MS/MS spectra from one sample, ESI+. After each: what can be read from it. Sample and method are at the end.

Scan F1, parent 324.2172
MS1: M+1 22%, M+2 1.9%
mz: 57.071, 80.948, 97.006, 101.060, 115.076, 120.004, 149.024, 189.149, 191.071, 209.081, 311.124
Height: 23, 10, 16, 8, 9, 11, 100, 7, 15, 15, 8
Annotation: Likely formula C18H26O4 ([M+NH4]+, ion C18H30NO4+). Class: Benzene and substituted derivatives. RT = 3.7 min Energy setting: 27.5.
Ranked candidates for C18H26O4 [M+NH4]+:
- 2-O-heptyl 1-O-propyl benzene-1,2-dicarboxylate, CCCCCCCOC(=O)c1ccccc1C(=O)OCCC: 0.16
- CCCOC(=O)c1ccccc1C(=O)OC(C(C)C)C(C)C: 0.06
- 4-O-heptyl 1-O-propyl benzene-1,4-dicarboxylate, CCCCCCCOC(=O)c1ccc(C(=O)OCCC)cc1: 0.05
- 3-O-heptyl 1-O-propyl benzene-1,3-dicarboxylate, CCCCCCCOC(=O)c1cccc(C(=O)OCCC)c1: 0.03
- something else: 0.70
Peak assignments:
- 57.071 = C4H9+
- 101.060 = C5H9O2+
- 115.076 = C6H11O2+
- 149.024 = C8H5O3+
- 189.149 = C10H21O3+
- 209.081 = C11H13O4+

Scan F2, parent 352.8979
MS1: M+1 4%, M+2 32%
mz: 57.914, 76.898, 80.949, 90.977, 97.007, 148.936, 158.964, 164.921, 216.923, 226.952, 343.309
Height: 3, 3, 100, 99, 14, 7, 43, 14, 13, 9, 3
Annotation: Reads as inorganic or metal-containing ion. RT = 3.7 min Energy setting: 27.5.

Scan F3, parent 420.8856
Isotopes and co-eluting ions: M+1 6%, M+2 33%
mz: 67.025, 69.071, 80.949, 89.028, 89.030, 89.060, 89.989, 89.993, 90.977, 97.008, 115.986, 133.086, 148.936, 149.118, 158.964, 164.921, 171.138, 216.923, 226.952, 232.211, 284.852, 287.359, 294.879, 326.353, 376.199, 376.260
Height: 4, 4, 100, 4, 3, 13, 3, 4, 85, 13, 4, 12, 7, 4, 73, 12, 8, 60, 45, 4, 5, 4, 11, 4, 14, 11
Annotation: Reads as inorganic or metal-containing ion. RT = 3.7 min Energy setting: 27.5.

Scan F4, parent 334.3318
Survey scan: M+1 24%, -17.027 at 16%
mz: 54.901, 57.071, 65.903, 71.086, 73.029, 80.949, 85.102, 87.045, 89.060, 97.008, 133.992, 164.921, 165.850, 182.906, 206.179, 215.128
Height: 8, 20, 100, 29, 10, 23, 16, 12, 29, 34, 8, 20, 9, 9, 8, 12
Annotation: Tentative composition C19H44NO3+. A better scan would help confirm this. Some main peaks are unassigned, so the spectrum may be mixed. RT = 3.7 min Energy setting: 27.5.

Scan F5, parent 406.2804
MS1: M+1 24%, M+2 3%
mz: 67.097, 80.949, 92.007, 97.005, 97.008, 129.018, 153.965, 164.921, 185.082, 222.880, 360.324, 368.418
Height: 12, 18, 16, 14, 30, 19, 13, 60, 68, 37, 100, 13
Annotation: Tentative composition C20H40NO7+. The call may need more than this one scan. Some main peaks are unassigned, so the spectrum may be mixed. RT = 3.7 min Energy setting: 27.5.

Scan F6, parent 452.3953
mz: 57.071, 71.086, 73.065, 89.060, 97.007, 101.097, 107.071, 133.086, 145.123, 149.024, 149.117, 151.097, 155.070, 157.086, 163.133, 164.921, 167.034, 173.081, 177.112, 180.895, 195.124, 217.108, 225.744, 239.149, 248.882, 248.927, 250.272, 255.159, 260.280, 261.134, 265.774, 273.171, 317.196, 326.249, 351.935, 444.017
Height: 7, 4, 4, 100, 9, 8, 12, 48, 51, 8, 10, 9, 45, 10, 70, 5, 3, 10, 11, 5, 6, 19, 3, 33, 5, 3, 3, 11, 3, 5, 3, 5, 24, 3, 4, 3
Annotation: Likely formula C24H50O6 ([M+NH4]+, ion C24H54NO6+). The spectrum may be mixed. RT = 3.7 min Energy setting: 27.5.
Ranked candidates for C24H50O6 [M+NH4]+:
- CCCCCCCCCCCCCCOCCOCCOCCOCCOCCO: 0.19
- CCCCCCCCCCOCCOCCOCCOCCOCCOCCCC: 0.09
- something else: 0.72
Peak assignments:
- 57.071 = C4H9+
- 73.065 = C4H9O+
- 101.097 = C6H13O+
- 107.071 = C4H11O3+
- 145.123 = C8H17O2+
- 149.117 = C7H17O3+
- 151.097 = C6H15O4+
- 155.070 = C8H11O3+
- 157.086 = C8H13O3+
- 163.133 = C8H19O3+
- 173.081 = C8H13O4+
- 195.124 = C8H19O5+
- 239.149 = C10H23O6+

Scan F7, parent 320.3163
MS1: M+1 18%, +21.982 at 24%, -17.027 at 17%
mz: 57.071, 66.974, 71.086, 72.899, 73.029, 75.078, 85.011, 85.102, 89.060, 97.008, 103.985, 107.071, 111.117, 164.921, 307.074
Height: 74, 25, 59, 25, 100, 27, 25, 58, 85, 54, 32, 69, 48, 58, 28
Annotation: [M+NH4]+ of C18H38O3; a weak lead is 2-(2-tetradecoxyethoxy)ethanol, CCCCCCCCCCCCCCOCCOCCO or something close to it. RT = 3.7 min Energy setting: 27.5.
Ranked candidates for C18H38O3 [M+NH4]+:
- 2-(2-tetradecoxyethoxy)ethanol, CCCCCCCCCCCCCCOCCOCCO: 0.52
- something else: 0.48
Peak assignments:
- 57.071 = C4H9+
- 71.086 = C5H11+
- 73.029 = C3H5O2+
- 85.102 = C6H13+
- 107.071 = C4H11O3+
- 111.117 = C8H15+

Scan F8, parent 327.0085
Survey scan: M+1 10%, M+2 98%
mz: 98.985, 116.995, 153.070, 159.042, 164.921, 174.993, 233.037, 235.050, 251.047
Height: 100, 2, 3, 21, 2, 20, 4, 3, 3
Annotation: Tentative composition C9H19Cl3O4P+. RT = 3.7 min Energy setting: 27.5.

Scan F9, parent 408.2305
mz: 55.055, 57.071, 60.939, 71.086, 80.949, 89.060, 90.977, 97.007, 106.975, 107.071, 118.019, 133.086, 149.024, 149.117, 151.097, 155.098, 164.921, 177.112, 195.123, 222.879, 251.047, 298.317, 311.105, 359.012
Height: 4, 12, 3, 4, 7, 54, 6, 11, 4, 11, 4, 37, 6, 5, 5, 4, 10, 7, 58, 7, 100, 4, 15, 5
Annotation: By mass alone: 151.097 C6H15O4+, 133.086 C6H13O3+, 107.071 C4H11O3+, 89.060 C4H9O2+. Formula: undetermined. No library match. The spectrum may be mixed. RT = 3.7 min Energy setting: 27.5.

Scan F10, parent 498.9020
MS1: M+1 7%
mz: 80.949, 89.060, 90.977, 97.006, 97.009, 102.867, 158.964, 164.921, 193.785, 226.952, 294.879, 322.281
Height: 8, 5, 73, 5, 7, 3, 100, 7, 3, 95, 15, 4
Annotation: Probably not a sample metabolite as such: salt cluster ion, C7H3O10F6Na6+. RT = 3.8 min Energy setting: 27.5.

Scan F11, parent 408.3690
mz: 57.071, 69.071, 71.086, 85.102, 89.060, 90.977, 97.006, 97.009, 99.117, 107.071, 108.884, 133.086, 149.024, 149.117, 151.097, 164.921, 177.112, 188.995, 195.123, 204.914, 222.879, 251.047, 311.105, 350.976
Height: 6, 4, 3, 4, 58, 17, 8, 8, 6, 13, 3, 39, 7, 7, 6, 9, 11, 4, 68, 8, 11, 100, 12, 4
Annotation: Tentative composition C22H50NO5+. The spectrum may be mixed. RT = 3.8 min Energy setting: 27.5.
Ranked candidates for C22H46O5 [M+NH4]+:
- 2-[2-[2-(2-tetradecoxyethoxy)ethoxy]ethoxy]ethanol, CCCCCCCCCCCCCCOCCOCCOCCOCCO: 0.39
- CCCCCCCCCCCCC(C)OCCOCCOCCOCCO (in silico): 0.03
- something else: 0.58
Peak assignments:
- 57.071 = C4H9+
- 69.071 = C5H9+
- 85.102 = C6H13+
- 99.117 = C7H15+
- 107.071 = C4H11O3+
- 149.117 = C7H17O3+
- 151.097 = C6H15O4+
- 195.123 = C8H19O5+

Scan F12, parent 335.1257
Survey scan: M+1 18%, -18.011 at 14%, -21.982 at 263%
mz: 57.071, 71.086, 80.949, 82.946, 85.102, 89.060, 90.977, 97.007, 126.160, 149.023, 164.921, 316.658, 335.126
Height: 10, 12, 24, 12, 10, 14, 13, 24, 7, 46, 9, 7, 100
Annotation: The ion is C19H20NaO4+. Another ion of the same compound would help confirm this. RT = 3.8 min Energy setting: 27.5.

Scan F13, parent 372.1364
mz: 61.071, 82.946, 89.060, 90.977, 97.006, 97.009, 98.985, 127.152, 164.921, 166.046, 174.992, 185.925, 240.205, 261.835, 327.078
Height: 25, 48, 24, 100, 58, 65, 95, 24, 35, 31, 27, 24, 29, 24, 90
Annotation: Neutral losses: C2H7N to 327.078. By mass alone: 89.060 C4H9O2+. Formula: undetermined. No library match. The spectrum may be mixed. RT = 3.8 min Energy setting: 27.5.

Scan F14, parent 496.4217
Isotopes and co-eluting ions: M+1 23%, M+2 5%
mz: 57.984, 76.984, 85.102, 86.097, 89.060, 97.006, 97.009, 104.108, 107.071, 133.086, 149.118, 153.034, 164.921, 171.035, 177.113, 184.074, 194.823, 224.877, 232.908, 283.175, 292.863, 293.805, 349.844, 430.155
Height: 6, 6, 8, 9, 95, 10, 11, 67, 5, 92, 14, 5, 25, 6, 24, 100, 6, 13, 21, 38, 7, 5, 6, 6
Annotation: By mass alone: 149.118 C7H17O3+, 133.086 C6H13O3+, 107.071 C4H11O3+, 104.108 C5H14NO+, 89.060 C4H9O2+, 86.097 C5H12N+. Formula: undetermined. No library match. RT = 3.8 min Energy setting: 27.5.

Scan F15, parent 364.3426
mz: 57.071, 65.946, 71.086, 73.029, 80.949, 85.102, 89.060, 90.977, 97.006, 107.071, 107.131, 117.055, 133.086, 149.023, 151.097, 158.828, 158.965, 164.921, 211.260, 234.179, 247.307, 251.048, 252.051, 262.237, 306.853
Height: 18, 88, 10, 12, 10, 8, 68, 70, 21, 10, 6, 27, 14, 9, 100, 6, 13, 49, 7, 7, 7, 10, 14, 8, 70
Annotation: [M+NH4]+ of C20H42O4; a weak lead is 2-[2-(2-tetradecoxyethoxy)ethoxy]ethanol, CCCCCCCCCCCCCCOCCOCCOCCO or something close to it. Some main peaks are unassigned, so the spectrum may be mixed. The spectrum may be mixed. RT = 3.8 min Energy setting: 27.5.

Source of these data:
Source: Homo sapiens
MS platform: Thermo Q Exactive Orbitrap
Time: day 0
Strain: TERT-hWA
Material: Adipocyte spheroids
Method: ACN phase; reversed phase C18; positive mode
Treatment: adipogenic differentiation cocktail
Extract: ACN phase
Title: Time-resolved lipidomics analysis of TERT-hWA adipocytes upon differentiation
